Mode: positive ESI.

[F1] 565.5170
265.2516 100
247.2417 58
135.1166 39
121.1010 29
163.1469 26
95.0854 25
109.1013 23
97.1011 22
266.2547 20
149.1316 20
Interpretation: Small ions: 135.1166 C10H15+, 121.1010 C9H13+, 109.1013 C8H13+, 97.1011 C7H13+, 95.0854 C7H11+. tR 8.5 min.

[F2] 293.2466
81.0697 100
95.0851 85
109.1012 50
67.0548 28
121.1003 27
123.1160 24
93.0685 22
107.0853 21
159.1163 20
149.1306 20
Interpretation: C19H33O2+; most likely C19H32O2 as [M+H]+. No structure assigned. Likely class: Fatty Acyls. A better scan would help confirm this. tR 8.6 min.
Annotated peaks: 109.1012 C8H13+ | 107.0853 C8H11+ | 95.0851 C7H11+ | 81.0697 C6H9+ | 67.0548 C5H7+

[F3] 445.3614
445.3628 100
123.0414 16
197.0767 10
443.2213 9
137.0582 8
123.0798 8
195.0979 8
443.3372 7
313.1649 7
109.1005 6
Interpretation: Unknown. tR 8.8 min.

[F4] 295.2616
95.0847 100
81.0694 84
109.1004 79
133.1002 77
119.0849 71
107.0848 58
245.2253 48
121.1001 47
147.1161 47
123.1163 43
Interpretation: Composition C19H35O2+; not identified further. A better scan would help confirm this. tR 8.9 min.

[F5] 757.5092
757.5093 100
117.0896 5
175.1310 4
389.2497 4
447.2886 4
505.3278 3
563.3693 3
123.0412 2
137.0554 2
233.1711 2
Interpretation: No annotation. tR 9.2 min.

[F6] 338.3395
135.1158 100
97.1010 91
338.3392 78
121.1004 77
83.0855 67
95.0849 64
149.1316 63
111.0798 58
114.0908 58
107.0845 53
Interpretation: Small ions: 97.1010 C7H13+, 83.0855 C6H11+. tR 9.2 min.

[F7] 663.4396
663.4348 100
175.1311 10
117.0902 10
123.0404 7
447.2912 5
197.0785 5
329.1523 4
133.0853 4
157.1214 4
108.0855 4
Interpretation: Unassigned. tR 9.6 min.

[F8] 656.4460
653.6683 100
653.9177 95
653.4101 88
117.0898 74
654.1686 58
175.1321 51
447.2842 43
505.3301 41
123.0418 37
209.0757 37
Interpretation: No confident match or formula. tR 9.6 min.

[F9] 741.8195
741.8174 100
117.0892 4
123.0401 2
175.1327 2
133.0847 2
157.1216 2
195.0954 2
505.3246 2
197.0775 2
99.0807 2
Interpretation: Not annotated. tR 9.7 min.

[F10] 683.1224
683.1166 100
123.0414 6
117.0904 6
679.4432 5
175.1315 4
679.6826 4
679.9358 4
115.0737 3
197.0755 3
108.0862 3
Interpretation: Not annotated. tR 9.7 min.

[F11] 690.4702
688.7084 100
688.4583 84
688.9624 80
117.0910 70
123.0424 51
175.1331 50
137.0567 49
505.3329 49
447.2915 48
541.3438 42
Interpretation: Not annotated. tR 9.8 min.

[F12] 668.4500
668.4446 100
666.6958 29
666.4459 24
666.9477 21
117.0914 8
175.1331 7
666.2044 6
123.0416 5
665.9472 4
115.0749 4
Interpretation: Unknown. tR 9.8 min.

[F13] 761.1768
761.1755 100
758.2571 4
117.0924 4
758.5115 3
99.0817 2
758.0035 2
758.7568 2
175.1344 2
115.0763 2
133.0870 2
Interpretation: Small ions: 133.0870 C6H13O3+, 115.0763 C6H11O2+, 99.0817 C6H11O+. tR 9.8 min.

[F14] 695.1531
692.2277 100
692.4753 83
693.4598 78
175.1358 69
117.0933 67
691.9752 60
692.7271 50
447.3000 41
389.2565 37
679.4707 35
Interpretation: Not annotated. tR 10.0 min.

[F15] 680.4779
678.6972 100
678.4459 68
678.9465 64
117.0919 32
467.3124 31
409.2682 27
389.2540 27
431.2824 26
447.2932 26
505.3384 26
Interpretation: Small ions: 117.0919 C6H13O2+. tR 10.5 min.

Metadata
Organism or sample type: Mus musculus
Acquired on: maXis
Preparation in this study: Fecal samples extracted with methanol; C18 reversed-phase UHPLC, Bruker maXis Impact, positive polarity LC-MS/MS.
Sample metadata: extract: methanol; material: feces; method: C18 RP-UHPLC, positive mode, maXis Impact
Dataset: SEED Mouse Fecal
